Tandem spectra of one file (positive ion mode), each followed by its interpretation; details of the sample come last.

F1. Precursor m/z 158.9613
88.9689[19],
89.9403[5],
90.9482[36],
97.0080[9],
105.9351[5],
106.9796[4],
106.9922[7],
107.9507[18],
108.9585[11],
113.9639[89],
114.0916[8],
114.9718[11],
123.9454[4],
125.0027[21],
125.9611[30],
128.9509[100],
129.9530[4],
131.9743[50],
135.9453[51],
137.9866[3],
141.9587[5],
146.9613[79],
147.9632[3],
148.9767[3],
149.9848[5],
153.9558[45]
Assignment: Reads as inorganic or metal-containing ion. Confidence 0.80. Observed at 0.2 min.

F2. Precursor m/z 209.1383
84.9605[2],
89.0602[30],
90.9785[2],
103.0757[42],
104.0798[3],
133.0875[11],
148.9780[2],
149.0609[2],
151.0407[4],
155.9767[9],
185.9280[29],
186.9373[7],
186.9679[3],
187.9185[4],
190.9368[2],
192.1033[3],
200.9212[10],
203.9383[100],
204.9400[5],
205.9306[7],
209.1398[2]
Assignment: The ion is C9H21O5+. Much of the strong signal is not assigned to this ion. Observed at 0.2 min.

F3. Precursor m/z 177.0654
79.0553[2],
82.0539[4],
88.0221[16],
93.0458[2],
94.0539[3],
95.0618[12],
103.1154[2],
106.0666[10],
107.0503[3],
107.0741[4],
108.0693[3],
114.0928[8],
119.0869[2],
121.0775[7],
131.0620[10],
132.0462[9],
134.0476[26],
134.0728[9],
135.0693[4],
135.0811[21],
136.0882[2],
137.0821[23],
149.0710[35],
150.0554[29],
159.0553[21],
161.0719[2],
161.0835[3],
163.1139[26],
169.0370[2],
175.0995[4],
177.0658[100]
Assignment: Mass differences fit H2O to 159.0553, HCN to 150.0554, CO to 149.0710. Tentative composition C9H9N2O2+. This scan alone may not settle the call. Observed at 0.1 min.

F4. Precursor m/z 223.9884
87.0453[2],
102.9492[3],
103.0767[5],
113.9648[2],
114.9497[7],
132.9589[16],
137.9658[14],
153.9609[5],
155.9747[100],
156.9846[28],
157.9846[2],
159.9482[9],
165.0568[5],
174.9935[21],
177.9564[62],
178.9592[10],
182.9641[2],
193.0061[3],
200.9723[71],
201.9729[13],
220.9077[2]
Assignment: Reads as inorganic or metal-containing ion. Confidence 0.80. Observed at 0.2 min.

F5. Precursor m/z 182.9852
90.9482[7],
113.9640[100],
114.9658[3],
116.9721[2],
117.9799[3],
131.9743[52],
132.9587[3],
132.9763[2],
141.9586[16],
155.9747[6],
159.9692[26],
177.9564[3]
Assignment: Reads as inorganic or metal-containing ion. Confidence 0.80. Observed at 0.2 min.

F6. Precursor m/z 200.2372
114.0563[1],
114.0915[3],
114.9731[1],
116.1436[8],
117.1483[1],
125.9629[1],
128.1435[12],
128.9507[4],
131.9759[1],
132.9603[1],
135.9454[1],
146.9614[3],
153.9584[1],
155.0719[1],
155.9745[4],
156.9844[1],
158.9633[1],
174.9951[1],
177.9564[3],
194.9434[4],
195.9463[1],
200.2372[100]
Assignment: Tentative composition C13H30N+. This scan alone may not settle the call. Observed at 0.2 min.

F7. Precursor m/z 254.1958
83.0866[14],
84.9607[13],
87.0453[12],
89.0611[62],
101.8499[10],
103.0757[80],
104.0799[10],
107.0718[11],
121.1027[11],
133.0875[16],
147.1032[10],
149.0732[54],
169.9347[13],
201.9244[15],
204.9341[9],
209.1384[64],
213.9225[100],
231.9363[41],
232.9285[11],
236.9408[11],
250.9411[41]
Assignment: Mass differences fit C2H7N to 209.1384. Small ions: 83.0866 C6H11+. No formula scored well. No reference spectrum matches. Observed at 0.2 min.

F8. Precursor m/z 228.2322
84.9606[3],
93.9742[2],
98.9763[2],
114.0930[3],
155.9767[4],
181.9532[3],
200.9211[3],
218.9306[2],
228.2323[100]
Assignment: Tentative composition C14H30NO+. This scan alone may not settle the call. Observed at 0.2 min.

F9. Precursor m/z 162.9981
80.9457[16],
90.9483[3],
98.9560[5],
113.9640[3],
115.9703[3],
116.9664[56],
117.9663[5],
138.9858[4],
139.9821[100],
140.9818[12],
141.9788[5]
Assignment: Reads as inorganic or metal-containing ion. Confidence 0.80. Observed at 0.2 min.

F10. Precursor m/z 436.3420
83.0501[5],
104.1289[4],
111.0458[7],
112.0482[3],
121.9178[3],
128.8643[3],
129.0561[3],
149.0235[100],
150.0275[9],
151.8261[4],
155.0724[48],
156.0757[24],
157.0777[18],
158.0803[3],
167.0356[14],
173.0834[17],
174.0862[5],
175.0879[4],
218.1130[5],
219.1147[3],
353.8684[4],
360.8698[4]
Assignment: Tentative composition C26H46NO4+. Likely class: Benzene and substituted derivatives. This scan alone may not settle the call. Confidence 0.82. Observed at 0.2 min.

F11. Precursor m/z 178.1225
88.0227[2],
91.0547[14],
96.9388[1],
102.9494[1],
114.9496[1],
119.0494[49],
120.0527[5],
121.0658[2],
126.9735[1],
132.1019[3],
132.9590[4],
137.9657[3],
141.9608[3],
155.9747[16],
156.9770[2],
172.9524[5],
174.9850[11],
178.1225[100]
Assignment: Mass differences fit C3H9N to 119.0494. Tentative composition C11H16NO+. Confidence 0.87. Observed at 0.2 min.

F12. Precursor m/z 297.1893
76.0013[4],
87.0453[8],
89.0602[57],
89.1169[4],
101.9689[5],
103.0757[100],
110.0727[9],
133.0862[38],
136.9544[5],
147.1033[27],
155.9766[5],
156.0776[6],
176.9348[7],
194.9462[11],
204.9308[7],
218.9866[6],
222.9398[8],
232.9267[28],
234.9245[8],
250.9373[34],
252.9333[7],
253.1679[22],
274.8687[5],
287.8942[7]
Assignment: [M+H]+ of C13H28O7; best candidate, uncertain: hexaethylene glycol monomethyl ether, COCCOCCOCCOCCOCCOCCO. Confidence 0.65. Observed at 0.3 min.
Structure candidates for C13H28O7 [M+H]+, most likely first: 0.65 hexaethylene glycol monomethyl ether, COCCOCCOCCOCCOCCOCCO; 0.35 other

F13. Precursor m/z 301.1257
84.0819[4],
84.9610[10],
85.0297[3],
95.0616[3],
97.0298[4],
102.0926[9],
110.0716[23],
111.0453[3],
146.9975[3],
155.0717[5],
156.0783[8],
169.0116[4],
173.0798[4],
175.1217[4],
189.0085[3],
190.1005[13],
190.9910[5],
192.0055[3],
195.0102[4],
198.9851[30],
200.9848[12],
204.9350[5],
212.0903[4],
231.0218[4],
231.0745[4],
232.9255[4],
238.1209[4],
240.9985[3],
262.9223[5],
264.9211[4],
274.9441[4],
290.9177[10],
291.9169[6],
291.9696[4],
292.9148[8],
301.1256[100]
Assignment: Small ions: 95.0616 C5H7N2+, 84.0819 C5H10N+. No formula scored well. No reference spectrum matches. Observed at 0.3 min.

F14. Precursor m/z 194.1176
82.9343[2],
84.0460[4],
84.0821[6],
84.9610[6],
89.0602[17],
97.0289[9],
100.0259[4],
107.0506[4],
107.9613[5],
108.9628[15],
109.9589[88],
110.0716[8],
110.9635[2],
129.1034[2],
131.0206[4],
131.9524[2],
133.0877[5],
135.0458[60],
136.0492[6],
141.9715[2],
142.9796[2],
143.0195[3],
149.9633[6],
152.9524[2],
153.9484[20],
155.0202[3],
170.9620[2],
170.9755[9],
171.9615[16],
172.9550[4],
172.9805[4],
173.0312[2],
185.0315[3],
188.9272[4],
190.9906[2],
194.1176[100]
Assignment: Tentative composition C11H16NO2+. Much of the strong signal is not assigned to this ion. Observed at 0.3 min.

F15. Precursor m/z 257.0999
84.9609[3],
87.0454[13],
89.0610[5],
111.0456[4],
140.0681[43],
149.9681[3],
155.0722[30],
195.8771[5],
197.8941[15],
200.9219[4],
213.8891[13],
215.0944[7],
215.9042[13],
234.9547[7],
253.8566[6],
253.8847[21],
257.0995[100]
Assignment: The ion is C10H18NaO6+. This ion alone may not settle the call. Much of the strong signal is not assigned to this ion. Observed at 0.2 min.

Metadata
Organism: Homo sapiens
Instrument: Q Exactive
Preparation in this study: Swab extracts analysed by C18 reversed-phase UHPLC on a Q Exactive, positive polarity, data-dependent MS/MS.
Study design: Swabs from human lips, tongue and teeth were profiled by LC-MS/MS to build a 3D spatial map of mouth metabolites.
Method: C18 RP-UHPLC, Q Exactive, positive mode
Material: mouth swab
Study: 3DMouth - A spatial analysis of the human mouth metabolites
Tags: Human, Swab, Mouth, Teeth
